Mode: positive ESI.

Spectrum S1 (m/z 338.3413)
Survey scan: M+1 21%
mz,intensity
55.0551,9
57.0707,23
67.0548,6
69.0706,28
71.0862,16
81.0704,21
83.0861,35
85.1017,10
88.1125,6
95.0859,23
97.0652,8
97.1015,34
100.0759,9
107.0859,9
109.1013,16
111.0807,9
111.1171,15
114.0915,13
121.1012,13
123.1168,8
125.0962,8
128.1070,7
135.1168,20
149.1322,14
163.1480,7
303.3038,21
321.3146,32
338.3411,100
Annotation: Ion C22H44NO+, likely [M+H]+ of C22H43NO; structure open. Class: Fatty Acyls. RT 964 s. Collision energy 30.
Assigned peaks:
  55.0551 C4H7+
  57.0707 C4H9+
  67.0548 C5H7+
  69.0706 C5H9+
  71.0862 C5H11+
  81.0704 C6H9+
  83.0861 C6H11+
  85.1017 C6H13+
  88.1125 C5H14N+
  95.0859 C7H11+
  97.0652 C6H9O+
  97.1015 C7H13+
  100.0759 C5H10NO+
  107.0859 C8H11+
  109.1013 C8H13+
  111.0807 C7H11O+
  111.1171 C8H15+
  114.0915 C6H12NO+
  121.1012 C9H13+
  123.1168 C9H15+
  125.0962 C8H13O+
  128.1070 C7H14NO+
  135.1168 C10H15+
  149.1322 C11H17+
  163.1480 C12H19+
  338.3411 C22H44NO+ precursor

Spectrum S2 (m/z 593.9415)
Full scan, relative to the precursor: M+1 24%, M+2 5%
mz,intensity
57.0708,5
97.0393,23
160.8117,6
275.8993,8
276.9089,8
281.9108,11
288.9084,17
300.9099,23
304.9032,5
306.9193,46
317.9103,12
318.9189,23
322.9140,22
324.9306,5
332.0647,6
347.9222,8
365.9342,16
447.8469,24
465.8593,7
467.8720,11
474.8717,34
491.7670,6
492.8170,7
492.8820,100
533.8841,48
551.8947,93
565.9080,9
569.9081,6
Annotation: Likely inorganic or metal-containing ion. RT 969 s. Collision energy 30.

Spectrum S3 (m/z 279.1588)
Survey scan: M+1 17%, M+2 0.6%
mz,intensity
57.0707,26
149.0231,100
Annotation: Ion C16H23O4+, likely [M+H]+ of C16H22O4; structure open. Class: Benzene and substituted derivatives. RT 964 s. Collision energy 30.
Assigned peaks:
  57.0707 C4H9+
  149.0231 C8H5O3+
Possible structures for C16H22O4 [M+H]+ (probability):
  Dibutyl phthalate, CCCCOC(=O)c1ccccc1C(=O)OCCCC: 30%
  Diisobutyl phthalate, CC(C)COC(=O)c1ccccc1C(=O)OCC(C)C: 11%
  other: 59%

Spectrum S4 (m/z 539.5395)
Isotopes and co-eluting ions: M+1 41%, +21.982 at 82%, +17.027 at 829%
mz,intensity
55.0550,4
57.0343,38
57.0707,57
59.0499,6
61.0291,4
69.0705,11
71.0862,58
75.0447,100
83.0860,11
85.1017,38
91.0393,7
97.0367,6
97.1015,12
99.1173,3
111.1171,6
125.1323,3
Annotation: Fragments with one fitting formula: 111.1171 C8H15+, 97.1015 C7H13+, 91.0393 C3H7O3+, 85.1017 C6H13+, 83.0860 C6H11+, 75.0447 C3H7O2+. RT 963 s. Collision energy 30.

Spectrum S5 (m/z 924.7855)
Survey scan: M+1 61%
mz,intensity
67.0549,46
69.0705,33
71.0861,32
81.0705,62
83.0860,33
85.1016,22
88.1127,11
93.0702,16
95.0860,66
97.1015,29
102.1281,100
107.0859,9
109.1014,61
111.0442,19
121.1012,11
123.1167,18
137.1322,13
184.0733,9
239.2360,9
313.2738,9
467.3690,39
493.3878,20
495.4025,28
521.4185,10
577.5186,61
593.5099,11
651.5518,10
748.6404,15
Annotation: Fragments with one fitting formula: 123.1167 C9H15+, 121.1012 C9H13+, 111.0442 C6H7O2+, 109.1014 C8H13+, 107.0859 C8H11+, 102.1281 C6H16N+, 97.1015 C7H13+, 95.0860 C7H11+, 93.0702 C7H9+, 88.1127 C5H14N+, 85.1016 C6H13+, 83.0860 C6H11+, 81.0705 C6H9+, 71.0861 C5H11+. RT 965 s. Collision energy 30.

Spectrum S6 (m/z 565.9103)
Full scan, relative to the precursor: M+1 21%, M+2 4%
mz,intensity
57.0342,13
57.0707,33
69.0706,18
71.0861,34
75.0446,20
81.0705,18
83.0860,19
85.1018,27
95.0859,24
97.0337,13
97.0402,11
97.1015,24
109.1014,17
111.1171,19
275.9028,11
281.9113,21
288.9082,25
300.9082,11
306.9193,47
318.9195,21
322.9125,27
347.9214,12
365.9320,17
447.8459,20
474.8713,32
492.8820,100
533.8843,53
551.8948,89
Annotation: Likely inorganic or metal-containing ion. This scan alone may not settle the call. RT 969 s. Collision energy 30.

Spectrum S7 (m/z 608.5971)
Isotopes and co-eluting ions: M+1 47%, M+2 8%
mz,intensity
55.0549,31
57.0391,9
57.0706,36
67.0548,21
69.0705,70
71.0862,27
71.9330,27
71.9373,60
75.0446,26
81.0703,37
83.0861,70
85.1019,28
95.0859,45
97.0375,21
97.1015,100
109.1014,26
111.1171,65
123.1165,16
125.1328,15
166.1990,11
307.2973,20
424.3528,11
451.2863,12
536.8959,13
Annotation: Tentative composition C39H78NO3+. RT 967 s. Collision energy 30.
Assigned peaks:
  55.0549 C4H7+
  57.0706 C4H9+
  67.0548 C5H7+
  69.0705 C5H9+
  71.0862 C5H11+
  75.0446 C3H7O2+
  81.0703 C6H9+
  83.0861 C6H11+
  85.1019 C6H13+
  95.0859 C7H11+
  97.1015 C7H13+
  109.1014 C8H13+
  111.1171 C8H15+
  123.1165 C9H15+
  125.1328 C9H17+
Possible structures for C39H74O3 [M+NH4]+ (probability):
  icos-9-enyl octadec-9-enyl carbonate, CCCCCCCCC=CCCCCCCCCOC(=O)OCCCCCCCCC=CCCCCCCCCCC: 12%
  CCCCCCCCC=CCCCCCCCCOCC1COC(CCCCCCCC=CCCCCCCCC)O1 (in silico): 4%
  other: 84%

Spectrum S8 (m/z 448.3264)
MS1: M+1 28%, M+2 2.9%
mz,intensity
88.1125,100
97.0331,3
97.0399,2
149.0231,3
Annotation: Fragments with one fitting formula: 88.1125 C5H14N+. Formula candidates: C23H46NO7+, score 0.63. RT 968 s. Collision energy 30.

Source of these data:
Species: Mus musculus
MS platform: Thermo Q Exactive Plus Orbitrap
This injection: strain: N2A Piezo1 knockout cell line; time: 48 hours after transfection; method: positive ionization, reversed phase lipidomics; material: Neuro2A cells; chromatography: Reversed phase; Agilent InfinityLab Poroshell 120 EC-C18 (100 x 3mm,2.7um)
Project: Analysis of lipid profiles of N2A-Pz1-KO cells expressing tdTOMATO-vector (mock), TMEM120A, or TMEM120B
